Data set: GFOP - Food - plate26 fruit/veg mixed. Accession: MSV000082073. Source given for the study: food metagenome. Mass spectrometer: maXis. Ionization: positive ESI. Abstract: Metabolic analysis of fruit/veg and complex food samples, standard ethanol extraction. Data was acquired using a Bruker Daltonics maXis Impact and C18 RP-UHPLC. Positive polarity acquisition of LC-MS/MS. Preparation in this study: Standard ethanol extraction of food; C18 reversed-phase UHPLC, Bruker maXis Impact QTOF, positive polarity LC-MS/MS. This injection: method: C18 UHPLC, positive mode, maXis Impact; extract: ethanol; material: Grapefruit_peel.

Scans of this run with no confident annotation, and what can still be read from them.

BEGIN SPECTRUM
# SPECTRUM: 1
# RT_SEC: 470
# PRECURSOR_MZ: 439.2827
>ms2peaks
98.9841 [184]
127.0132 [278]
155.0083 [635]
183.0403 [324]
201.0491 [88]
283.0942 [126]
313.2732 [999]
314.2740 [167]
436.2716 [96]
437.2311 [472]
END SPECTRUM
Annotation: [M+H]+ of C21H43O7P; a weak lead is CCCCCCCCCCCCCCCC(=O)OCC(O)COP(=O)(O)OCC or something close to it. Likely class: Glycerophospholipids.
Peak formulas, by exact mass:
  98.9841 = H4O4P+
  127.0132 = C2H8O4P+
  155.0083 = C3H8O5P+
  183.0403 = C5H12O5P+
  201.0491 = C5H14O6P+
  283.0942 = C10H20O7P+ loss of C11H24
  313.2732 = C19H37O3+ loss of C2H7O4P
Candidates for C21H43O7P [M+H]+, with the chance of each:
  CCCCCCCCCCCCCCCC(=O)OCC(O)COP(=O)(O)OCC (0.66)
  CCCCCCCCCCCCCCCC(=O)OCC(O)COP(=O)(OC)OC (0.07)
  not listed (0.27)

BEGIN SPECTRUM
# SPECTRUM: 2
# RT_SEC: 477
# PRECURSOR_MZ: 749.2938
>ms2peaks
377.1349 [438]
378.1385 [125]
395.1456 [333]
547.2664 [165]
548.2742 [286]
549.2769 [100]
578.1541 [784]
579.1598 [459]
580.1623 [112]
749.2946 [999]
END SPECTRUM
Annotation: [M+Na]+ of C42H46O11; a weak lead is CC(=CCOc1c2c(cc3occc13)OC1(C=C2)OC(CCC(C)=CCOc2c3ccoc3cc3oc(=O)ccc23)C(C)(C)O1)CCC(O)C(C)(C)O or something close to it. Likely class: Coumarins and derivatives.
Candidates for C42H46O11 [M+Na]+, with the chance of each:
  CC(=CCOc1c2c(cc3occc13)OC1(C=C2)OC(CCC(C)=CCOc2c3ccoc3cc3oc(=O)ccc23)C(C)(C)O1)CCC(O)C(C)(C)O (0.37)
  Paradisin A, CC(=CCOc1c2ccoc2cc2oc(=O)ccc12)CCC(OC(C)(C)C(O)CCC(C)=CCOc1c2ccoc2cc2oc(=O)ccc12)C(C)(C)O (0.19)
  CC(=CCOc1c2c(cc3ccoc13)OC1(C=C2)OC(CCC(C)=CCOc2c3ccoc3cc3oc(=O)ccc23)C(C)(C)O1)CCC(O)C(C)(C)O (0.04)
  not listed (0.40)

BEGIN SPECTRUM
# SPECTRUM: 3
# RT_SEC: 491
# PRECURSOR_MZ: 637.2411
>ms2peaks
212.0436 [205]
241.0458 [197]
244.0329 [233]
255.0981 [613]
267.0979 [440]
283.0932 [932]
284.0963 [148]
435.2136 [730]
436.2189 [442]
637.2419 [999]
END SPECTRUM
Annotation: Ion formula probably C36H38NaO9+.

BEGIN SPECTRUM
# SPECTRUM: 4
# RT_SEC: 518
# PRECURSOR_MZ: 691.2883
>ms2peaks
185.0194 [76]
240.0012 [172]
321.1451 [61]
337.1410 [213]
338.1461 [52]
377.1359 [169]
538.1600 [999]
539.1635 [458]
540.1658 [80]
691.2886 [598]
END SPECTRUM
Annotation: [M+Na]+ of C40H44O9; a weak lead is CC(=CCOc1c2c(cc3occc13)OC1(C=C2)OC(CCC(C)=CCOc2ccc3ccc(=O)oc3c2)C(C)(C)O1)CCC1OC1(C)C or something close to it.
Peak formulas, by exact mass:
  185.0194 = C9H6NaO3+
  691.2886 = precursor
Candidates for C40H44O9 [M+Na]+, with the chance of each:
  CC(=CCOc1c2c(cc3occc13)OC1(C=C2)OC(CCC(C)=CCOc2ccc3ccc(=O)oc3c2)C(C)(C)O1)CCC1OC1(C)C (0.30)
  CC(=CCOc1ccc2c(c1)OC1(C=C2)OC(CCC(C)=CCOc2c3ccoc3cc3oc(=O)ccc23)C(C)(C)O1)CCC1OC1(C)C (0.14)
  CC(=CCOc1coc2cc3c(cc12)C=CC1(O3)OC(CCC(C)=CCOc2ccc3ccc(=O)oc3c2)C(C)(C)O1)CCC1OC1(C)C (0.05)
  CC(=CCOc1cccc2c1C=CC1(O2)OC(CCC(C)=CCOc2c3ccoc3cc3oc(=O)ccc23)C(C)(C)O1)CCC1OC1(C)C (0.05)
  CC(=CCOC1=CC2(Oc3cc4occc4cc31)OC(CCC(C)=CCOc1ccc3ccc(=O)oc3c1)C(C)(C)O2)CCC1OC1(C)C (0.03)
  not listed (0.43)

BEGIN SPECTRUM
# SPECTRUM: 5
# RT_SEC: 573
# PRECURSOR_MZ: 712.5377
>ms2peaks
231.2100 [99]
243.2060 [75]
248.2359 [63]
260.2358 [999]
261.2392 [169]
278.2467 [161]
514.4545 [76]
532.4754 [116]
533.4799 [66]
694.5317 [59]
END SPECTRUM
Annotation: A weak lead: HexCer 34:3;O3, C40H73NO9, [M+H]+.
Peak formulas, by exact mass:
  231.2100 = C17H27+
  248.2359 = C17H30N+
  260.2358 = C18H30N+
  278.2467 = C18H32NO+

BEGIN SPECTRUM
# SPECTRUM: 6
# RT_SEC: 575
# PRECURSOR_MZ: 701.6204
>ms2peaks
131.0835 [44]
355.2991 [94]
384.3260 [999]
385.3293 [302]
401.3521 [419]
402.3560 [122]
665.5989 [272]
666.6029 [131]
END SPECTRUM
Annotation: Ion formula probably C44H81N2O4+. Likely class: Fatty Acyls.
Peak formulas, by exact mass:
  131.0835 = C10H11+
  355.2991 = C25H39O+
  384.3260 = C26H42NO+
  401.3521 = C26H45N2O+
Candidates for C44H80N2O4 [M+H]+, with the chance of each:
  CCCCCCC(O)CCCCCCCCCCC(=O)NCc1cccc(CNC(=O)CCCCCCCCCCC(O)CCCCCC)c1 (0.28)
  CCCCCCC(O)CCCCCCCCCCC(=O)NCc1ccc(CNC(=O)CCCCCCCCCCC(O)CCCCCC)cc1 (0.17)
  CCCCCCCC(O)CCCCCCCCCC(=O)NCc1cccc(CNC(=O)CCCCCCCCCC(O)CCCCCCC)c1 (0.03)
  not listed (0.52)

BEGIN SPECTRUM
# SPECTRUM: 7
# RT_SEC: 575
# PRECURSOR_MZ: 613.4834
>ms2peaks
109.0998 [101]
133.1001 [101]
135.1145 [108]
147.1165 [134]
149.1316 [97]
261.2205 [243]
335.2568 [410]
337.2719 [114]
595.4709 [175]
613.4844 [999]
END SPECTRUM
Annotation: Precursor loses H2O to 595.4709. By mass alone: 149.1316 C11H17+, 147.1165 C11H15+, 133.1001 C10H13+. No confident formula. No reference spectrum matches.

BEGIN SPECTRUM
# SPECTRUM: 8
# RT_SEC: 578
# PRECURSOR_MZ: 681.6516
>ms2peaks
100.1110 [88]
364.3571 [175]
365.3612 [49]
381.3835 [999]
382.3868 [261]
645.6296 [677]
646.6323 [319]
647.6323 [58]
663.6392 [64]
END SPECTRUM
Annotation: [M+H]+ of C42H84N2O4; a weak lead is CCCCCCC(O)CCCCCCCCCCC(=O)NCCCCCCNC(=O)CCCCCCCCCCC(O)CCCCCC or something close to it. Likely class: Fatty Acyls.
Peak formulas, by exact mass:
  100.1110 = C6H14N+
  364.3571 = C24H46NO+
  381.3835 = C24H49N2O+
  645.6296 = C42H81N2O2+ loss of 2 H2O
  663.6392 = C42H83N2O3+ loss of H2O
Candidates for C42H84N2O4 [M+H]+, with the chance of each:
  CCCCCCC(O)CCCCCCCCCCC(=O)NCCCCCCNC(=O)CCCCCCCCCCC(O)CCCCCC (0.51)
  CCCCCCCCC(O)CCCCCCCCC(=O)NCCCCCCNC(=O)CCCCCCCCC(O)CCCCCCCC (0.04)
  not listed (0.45)

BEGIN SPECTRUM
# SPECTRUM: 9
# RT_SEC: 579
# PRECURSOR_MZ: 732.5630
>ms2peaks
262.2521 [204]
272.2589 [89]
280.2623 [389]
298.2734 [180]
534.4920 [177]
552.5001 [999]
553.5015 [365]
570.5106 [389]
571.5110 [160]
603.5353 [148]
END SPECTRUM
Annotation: The ion is C40H78NO10+. Likely class: Sphingolipids.
Peak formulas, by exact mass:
  262.2521 = C18H32N+
  280.2623 = C18H34NO+
  298.2734 = C18H36NO2+

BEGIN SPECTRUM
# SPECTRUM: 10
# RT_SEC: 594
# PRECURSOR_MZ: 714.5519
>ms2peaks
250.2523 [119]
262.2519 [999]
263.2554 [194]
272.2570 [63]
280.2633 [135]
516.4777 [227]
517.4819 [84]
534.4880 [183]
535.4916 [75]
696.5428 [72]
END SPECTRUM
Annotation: A weak lead: HexCer 34:2;O3, C40H75NO9, [M+H]+.
Peak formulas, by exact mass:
  250.2523 = C17H32N+
  262.2519 = C18H32N+
  272.2570 = C16H34NO2+
  280.2633 = C18H34NO+
  516.4777 = C34H62NO2+ loss of C6H14O7
  534.4880 = C34H64NO3+ loss of C6H12O6

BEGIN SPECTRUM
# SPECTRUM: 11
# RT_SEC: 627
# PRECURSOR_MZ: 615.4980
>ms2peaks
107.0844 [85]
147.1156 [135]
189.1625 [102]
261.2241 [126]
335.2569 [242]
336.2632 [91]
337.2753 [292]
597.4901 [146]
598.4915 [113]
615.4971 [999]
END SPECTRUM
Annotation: The ion is C39H67O5+. Likely class: Glycerolipids.
Peak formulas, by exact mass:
  107.0844 = C8H11+
  147.1156 = C11H15+
  189.1625 = C14H21+
  335.2569 = C21H35O3+
  615.4971 = precursor

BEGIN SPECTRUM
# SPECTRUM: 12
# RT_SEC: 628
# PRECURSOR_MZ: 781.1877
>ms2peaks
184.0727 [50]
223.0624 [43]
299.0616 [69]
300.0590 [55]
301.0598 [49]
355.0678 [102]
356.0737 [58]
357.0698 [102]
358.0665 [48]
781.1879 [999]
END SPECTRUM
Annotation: Likely siloxane background ion. A better scan would help confirm this.

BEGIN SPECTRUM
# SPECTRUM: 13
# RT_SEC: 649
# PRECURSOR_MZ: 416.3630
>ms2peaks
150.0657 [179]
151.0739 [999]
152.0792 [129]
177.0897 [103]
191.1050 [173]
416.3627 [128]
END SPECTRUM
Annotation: Formula candidates: C26H46N3O+, score 0.23. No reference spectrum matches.

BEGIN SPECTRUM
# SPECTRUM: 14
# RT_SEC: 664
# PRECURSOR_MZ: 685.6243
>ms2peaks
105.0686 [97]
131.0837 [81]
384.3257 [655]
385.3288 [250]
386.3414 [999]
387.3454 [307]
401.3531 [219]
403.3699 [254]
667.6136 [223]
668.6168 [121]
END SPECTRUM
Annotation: Ion formula probably C44H81N2O3+.
Peak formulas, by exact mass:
  105.0686 = C8H9+
  131.0837 = C10H11+
  384.3257 = C26H42NO+
  386.3414 = C26H44NO+
  401.3531 = C26H45N2O+
  667.6136 = C44H79N2O2+ loss of H2O
Candidates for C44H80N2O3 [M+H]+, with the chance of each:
  CCCCCCCCCCCCCCCCCC(=O)NCc1cccc(CNC(=O)CCCCCCCCCCC(O)CCCCCC)c1 (0.26)
  not listed (0.74)

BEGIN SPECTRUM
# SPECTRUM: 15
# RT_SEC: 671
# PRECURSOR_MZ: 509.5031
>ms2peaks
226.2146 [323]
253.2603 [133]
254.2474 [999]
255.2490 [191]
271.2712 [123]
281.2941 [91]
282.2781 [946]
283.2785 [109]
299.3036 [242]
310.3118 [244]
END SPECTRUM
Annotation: [M+H]+ of C32H64N2O2; a weak lead is N-[2-(tetradecanoylamino)ethyl]hexadecanamide, CCCCCCCCCCCCCCCC(=O)NCCNC(=O)CCCCCCCCCCCCC or something close to it. Likely class: Fatty Acyls.
Peak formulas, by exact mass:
  226.2146 = C14H28NO+
  253.2603 = C16H33N2+
  254.2474 = C16H32NO+
  271.2712 = C16H35N2O+
  281.2941 = C18H37N2+
  282.2781 = C18H36NO+
  299.3036 = C18H39N2O+
Candidates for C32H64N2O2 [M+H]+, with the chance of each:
  N-[2-(tetradecanoylamino)ethyl]hexadecanamide, CCCCCCCCCCCCCCCC(=O)NCCNC(=O)CCCCCCCCCCCCC (0.50)
  not listed (0.50)

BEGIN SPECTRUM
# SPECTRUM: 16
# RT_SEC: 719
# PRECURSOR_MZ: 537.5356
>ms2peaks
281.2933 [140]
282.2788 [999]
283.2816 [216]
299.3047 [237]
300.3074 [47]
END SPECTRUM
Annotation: [M+H]+ of C34H68N2O2; a weak lead is N-[2-(hexadecanoylamino)ethyl]hexadecanamide, CCCCCCCCCCCCCCCC(=O)NCCNC(=O)CCCCCCCCCCCCCCC or something close to it. Likely class: Fatty Acyls.
Peak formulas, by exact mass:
  281.2933 = C18H37N2+
  282.2788 = C18H36NO+
  299.3047 = C18H39N2O+
Candidates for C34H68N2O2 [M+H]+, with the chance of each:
  N-[2-(hexadecanoylamino)ethyl]hexadecanamide, CCCCCCCCCCCCCCCC(=O)NCCNC(=O)CCCCCCCCCCCCCCC (0.68)
  not listed (0.32)

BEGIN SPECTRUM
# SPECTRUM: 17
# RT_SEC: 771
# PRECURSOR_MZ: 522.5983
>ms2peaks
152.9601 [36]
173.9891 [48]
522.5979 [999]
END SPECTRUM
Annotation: Ion formula probably C36H76N+. A better scan would help confirm this.

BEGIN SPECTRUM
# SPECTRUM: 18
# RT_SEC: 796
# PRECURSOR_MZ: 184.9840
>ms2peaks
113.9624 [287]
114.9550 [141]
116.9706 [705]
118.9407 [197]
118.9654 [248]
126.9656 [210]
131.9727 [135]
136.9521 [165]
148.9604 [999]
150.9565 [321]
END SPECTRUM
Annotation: Likely inorganic or metal-containing ion.
